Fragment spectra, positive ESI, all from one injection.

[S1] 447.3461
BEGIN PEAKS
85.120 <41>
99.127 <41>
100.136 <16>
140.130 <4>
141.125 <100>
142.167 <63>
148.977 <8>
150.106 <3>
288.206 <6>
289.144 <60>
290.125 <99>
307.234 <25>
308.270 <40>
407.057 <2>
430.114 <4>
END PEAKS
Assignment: Tentative composition C28H47O4+. A better scan would help confirm this. Much of the strong signal is not assigned to this ion. Retention time: 15.1 min.

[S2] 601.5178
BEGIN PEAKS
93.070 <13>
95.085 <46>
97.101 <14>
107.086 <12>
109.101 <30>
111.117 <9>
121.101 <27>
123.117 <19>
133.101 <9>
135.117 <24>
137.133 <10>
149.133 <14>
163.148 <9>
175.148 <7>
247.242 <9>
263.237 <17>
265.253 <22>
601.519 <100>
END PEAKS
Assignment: Ion C39H69O4+, likely [M+H-H2O]+ of C39H70O5; structure open. Retention time: 15.3 min.

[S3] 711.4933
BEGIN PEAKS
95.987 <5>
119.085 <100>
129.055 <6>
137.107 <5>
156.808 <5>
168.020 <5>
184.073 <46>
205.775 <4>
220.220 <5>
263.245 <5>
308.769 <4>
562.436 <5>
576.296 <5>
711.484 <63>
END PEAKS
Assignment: Small ions: 137.107 C8H13N2+, 129.055 C6H9O3+, 119.085 C9H11+. Formula: undetermined. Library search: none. Retention time: 14.8 min.

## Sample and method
Source: Homo sapiens
Sample: extract: modified Folch chloroform/methanol; material: plasma; method: LC-MS positive mode, Orbitrap Velos, CSH column
Dataset: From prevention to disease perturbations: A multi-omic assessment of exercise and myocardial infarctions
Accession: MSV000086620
